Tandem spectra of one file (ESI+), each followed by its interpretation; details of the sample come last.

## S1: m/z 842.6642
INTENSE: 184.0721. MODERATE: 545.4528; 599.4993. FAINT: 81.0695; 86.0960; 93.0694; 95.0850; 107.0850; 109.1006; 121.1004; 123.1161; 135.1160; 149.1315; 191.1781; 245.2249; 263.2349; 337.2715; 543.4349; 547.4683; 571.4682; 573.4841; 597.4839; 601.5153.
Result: Fragments with one fitting formula: 121.1004 C9H13+, 95.0850 C7H11+, 81.0695 C6H9+. The spectrum may be mixed. Retention 848 s. Collision energy 27.

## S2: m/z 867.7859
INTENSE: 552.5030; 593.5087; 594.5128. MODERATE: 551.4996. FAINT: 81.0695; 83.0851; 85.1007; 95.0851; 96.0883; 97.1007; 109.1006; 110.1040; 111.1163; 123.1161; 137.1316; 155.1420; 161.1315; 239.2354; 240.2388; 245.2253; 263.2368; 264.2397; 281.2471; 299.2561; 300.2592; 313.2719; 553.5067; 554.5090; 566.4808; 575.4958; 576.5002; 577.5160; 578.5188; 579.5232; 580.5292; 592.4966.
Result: The ion is C53H104NO7+. The selected precursor is its M+1 isotope peak. Retention 849 s. Collision energy 27.

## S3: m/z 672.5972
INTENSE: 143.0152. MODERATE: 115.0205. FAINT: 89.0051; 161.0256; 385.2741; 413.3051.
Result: [M+NH4]+ of C40H78O4S; a weak lead is hexadecyl 3-(3-octadecoxy-3-oxopropyl)sulfanylpropanoate, CCCCCCCCCCCCCCCCCCOC(=O)CCSCCC(=O)OCCCCCCCCCCCCCCCC or something close to it. Retention 851 s. Collision energy 27.
Possible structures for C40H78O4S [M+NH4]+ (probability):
  hexadecyl 3-(3-octadecoxy-3-oxopropyl)sulfanylpropanoate, CCCCCCCCCCCCCCCCCCOC(=O)CCSCCC(=O)OCCCCCCCCCCCCCCCC (0.55)
  not listed (0.45)

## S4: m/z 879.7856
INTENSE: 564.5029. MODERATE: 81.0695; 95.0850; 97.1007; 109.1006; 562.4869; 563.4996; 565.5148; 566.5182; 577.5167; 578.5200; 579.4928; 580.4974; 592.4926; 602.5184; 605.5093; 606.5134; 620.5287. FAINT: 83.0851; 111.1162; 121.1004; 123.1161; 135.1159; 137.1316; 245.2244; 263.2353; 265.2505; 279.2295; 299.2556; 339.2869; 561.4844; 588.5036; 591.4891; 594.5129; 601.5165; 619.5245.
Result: Best ion formula, uncertain: C54H104NO7+. The selected precursor is its M+1 isotope peak. Retention 849 s. Collision energy 27.

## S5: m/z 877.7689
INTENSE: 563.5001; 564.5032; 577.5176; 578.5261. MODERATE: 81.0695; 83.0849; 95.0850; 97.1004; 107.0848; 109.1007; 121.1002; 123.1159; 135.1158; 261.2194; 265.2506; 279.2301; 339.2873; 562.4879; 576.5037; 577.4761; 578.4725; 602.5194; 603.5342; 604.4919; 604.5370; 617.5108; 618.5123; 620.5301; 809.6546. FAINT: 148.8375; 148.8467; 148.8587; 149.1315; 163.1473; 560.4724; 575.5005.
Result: The ion is C54H102NO7+. Class: Glycerolipids. The selected precursor is its M+1 isotope peak. Retention 850 s. Collision energy 27.

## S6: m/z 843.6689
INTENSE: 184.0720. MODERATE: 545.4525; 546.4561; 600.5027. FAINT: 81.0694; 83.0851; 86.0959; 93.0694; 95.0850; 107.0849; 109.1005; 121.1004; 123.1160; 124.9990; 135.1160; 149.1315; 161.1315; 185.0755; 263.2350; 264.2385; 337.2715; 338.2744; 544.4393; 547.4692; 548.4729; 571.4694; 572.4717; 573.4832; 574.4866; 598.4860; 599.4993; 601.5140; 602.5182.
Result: Likely the lipid PC 40:2 (C48H92NO8P, [M+H]+). The selected precursor is its M+1 isotope peak. The spectrum may be mixed. Retention 851 s. Collision energy 27.

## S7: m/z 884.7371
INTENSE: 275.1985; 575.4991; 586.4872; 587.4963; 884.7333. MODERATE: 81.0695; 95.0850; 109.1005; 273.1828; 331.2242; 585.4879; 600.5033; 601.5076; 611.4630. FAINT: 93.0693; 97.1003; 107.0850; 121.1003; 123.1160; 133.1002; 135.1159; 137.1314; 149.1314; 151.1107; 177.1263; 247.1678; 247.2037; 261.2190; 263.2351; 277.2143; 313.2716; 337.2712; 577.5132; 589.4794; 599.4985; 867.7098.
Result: Fragments with one fitting formula: 109.1005 C8H13+, 95.0850 C7H11+, 81.0695 C6H9+. Retention 851 s. Collision energy 27.

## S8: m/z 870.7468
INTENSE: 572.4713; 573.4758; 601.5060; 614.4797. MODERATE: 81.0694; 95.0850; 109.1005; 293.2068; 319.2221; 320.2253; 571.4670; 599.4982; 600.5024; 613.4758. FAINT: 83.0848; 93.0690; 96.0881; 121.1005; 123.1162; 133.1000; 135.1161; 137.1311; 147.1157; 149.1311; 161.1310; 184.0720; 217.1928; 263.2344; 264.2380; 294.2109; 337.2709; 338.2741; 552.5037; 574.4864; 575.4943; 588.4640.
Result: Best ion formula, uncertain: C55H98NO6+. The selected precursor is its M+2 isotope peak. The spectrum may be mixed. Retention 849 s. Collision energy 27.

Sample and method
Organism: Helicoverpa armigera
Instrument: Thermo Fusion Tribrid Orbitrap
Material: whole larvae
Treatment: artificial diet (control)
Method: positive mode
Time: late response (48 h)
Medium: artificial diet
Sample: sample source: Late
Dataset: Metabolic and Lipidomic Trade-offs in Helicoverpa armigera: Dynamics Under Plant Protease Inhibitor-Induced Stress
